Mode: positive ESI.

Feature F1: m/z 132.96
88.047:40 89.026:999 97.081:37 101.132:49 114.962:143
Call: Likely inorganic or metal-containing ion. This scan alone may not settle the call. Retention time: 5.4 min.

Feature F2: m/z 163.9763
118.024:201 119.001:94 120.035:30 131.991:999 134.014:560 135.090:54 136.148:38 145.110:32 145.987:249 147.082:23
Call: Likely inorganic or metal-containing ion. This scan alone may not settle the call. Retention time: 5.4 min.

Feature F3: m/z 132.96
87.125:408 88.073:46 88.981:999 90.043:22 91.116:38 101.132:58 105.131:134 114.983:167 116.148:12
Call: Likely inorganic or metal-containing ion. This scan alone may not settle the call. Retention time: 5.4 min.

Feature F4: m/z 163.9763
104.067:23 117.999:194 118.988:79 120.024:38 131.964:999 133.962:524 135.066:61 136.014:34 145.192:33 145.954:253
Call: Likely inorganic or metal-containing ion. This scan alone may not settle the call. Retention time: 5.4 min.

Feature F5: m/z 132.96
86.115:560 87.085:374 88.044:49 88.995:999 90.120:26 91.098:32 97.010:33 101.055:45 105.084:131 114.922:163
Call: Likely inorganic or metal-containing ion. This scan alone may not settle the call. Retention time: 5.4 min.

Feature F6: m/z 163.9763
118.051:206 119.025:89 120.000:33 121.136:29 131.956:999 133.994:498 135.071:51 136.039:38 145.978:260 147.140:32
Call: Likely inorganic or metal-containing ion. This scan alone may not settle the call. Retention time: 5.4 min.

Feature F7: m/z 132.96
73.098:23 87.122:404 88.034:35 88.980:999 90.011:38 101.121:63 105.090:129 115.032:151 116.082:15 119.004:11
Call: Likely inorganic or metal-containing ion. This scan alone may not settle the call. Retention time: 5.5 min.

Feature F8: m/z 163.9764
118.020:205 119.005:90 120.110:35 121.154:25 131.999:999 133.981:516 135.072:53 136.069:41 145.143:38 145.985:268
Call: Likely inorganic or metal-containing ion. This scan alone may not settle the call. Retention time: 5.5 min.

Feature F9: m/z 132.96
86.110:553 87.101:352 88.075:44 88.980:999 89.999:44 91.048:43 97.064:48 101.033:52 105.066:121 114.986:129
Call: Likely inorganic or metal-containing ion. This scan alone may not settle the call. Retention time: 5.5 min.

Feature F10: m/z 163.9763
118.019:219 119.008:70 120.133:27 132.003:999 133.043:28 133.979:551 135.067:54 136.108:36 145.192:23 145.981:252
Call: Likely inorganic or metal-containing ion. This scan alone may not settle the call. Retention time: 5.5 min.

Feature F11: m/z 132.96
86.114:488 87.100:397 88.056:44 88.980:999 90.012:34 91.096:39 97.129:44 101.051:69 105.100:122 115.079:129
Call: Likely inorganic or metal-containing ion. This scan alone may not settle the call. Retention time: 5.5 min.

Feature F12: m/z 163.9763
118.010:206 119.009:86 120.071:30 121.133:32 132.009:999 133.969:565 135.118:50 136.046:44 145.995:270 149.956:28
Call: Likely inorganic or metal-containing ion. This scan alone may not settle the call. Retention time: 5.5 min.

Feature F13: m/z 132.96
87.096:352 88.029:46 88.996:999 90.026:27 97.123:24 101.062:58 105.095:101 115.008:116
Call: Likely inorganic or metal-containing ion. This scan alone may not settle the call. Retention time: 5.5 min.

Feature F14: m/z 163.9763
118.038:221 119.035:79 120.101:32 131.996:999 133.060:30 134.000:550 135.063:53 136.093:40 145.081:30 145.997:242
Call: Likely inorganic or metal-containing ion. This scan alone may not settle the call. Retention time: 5.5 min.

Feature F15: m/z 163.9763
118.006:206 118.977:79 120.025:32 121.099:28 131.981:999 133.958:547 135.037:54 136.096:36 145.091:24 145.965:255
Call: Likely inorganic or metal-containing ion. This scan alone may not settle the call. Retention time: 5.5 min.

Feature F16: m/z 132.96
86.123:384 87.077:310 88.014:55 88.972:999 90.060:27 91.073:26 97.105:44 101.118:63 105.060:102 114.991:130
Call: Likely inorganic or metal-containing ion. This scan alone may not settle the call. Retention time: 5.5 min.

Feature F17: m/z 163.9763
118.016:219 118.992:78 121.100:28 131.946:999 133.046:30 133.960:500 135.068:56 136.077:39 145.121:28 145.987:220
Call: Likely inorganic or metal-containing ion. This scan alone may not settle the call. Retention time: 5.6 min.

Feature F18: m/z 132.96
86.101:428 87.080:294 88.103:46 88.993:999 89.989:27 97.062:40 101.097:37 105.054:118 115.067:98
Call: Likely inorganic or metal-containing ion. This scan alone may not settle the call. Retention time: 5.6 min.

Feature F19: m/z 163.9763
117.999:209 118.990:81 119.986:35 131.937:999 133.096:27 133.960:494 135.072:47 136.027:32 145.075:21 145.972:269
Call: Likely inorganic or metal-containing ion. This scan alone may not settle the call. Retention time: 5.6 min.

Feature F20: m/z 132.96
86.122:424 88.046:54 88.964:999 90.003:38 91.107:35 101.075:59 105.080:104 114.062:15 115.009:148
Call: Likely inorganic or metal-containing ion. This scan alone may not settle the call. Retention time: 5.6 min.

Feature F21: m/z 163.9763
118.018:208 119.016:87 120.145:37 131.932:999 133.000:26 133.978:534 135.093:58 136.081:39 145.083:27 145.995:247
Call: Likely inorganic or metal-containing ion. This scan alone may not settle the call. Retention time: 5.6 min.

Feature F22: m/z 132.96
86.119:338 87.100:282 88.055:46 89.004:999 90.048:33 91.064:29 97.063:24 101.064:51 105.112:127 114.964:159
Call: Likely inorganic or metal-containing ion. This scan alone may not settle the call. Retention time: 5.6 min.

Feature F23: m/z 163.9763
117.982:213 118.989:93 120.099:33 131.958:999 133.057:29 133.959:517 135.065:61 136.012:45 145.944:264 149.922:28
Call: Likely inorganic or metal-containing ion. This scan alone may not settle the call. Retention time: 5.6 min.

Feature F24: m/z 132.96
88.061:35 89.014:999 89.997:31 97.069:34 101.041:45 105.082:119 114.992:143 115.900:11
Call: Likely inorganic or metal-containing ion. This scan alone may not settle the call. Retention time: 5.6 min.

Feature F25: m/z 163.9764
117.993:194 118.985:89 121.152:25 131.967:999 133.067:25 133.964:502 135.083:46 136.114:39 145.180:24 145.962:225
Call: Likely inorganic or metal-containing ion. This scan alone may not settle the call. Retention time: 5.6 min.

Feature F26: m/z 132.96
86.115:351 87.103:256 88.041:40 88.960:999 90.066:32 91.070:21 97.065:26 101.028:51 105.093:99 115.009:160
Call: Likely inorganic or metal-containing ion. This scan alone may not settle the call. Retention time: 5.6 min.

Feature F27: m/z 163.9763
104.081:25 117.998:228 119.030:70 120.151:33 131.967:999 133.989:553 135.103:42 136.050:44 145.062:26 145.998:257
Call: Likely inorganic or metal-containing ion. This scan alone may not settle the call. Retention time: 5.6 min.

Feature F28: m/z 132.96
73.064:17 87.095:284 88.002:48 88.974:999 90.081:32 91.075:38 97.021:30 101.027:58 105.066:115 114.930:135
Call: Likely inorganic or metal-containing ion. This scan alone may not settle the call. Retention time: 5.7 min.

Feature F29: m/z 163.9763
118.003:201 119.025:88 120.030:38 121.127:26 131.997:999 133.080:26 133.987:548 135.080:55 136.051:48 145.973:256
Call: Likely inorganic or metal-containing ion. This scan alone may not settle the call. Retention time: 5.7 min.

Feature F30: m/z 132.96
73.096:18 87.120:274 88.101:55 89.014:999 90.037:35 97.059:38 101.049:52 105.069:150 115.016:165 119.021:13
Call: Likely inorganic or metal-containing ion. This scan alone may not settle the call. Retention time: 5.7 min.

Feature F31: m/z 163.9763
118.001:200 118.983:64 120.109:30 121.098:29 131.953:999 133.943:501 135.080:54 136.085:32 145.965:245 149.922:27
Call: Likely inorganic or metal-containing ion. This scan alone may not settle the call. Retention time: 5.7 min.

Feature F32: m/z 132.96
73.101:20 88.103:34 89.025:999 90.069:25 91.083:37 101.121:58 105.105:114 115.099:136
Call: Likely inorganic or metal-containing ion. This scan alone may not settle the call. Retention time: 5.7 min.

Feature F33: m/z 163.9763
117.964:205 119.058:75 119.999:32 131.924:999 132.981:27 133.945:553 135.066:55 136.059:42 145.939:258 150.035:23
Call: Likely inorganic or metal-containing ion. This scan alone may not settle the call. Retention time: 5.7 min.

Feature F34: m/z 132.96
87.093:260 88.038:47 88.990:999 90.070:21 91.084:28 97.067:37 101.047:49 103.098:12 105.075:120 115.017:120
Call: Likely inorganic or metal-containing ion. This scan alone may not settle the call. Retention time: 5.7 min.

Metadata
Instrument: LTQ Orbitrap Velos (Thermo Scientific)
Run type: pooled QC
Project: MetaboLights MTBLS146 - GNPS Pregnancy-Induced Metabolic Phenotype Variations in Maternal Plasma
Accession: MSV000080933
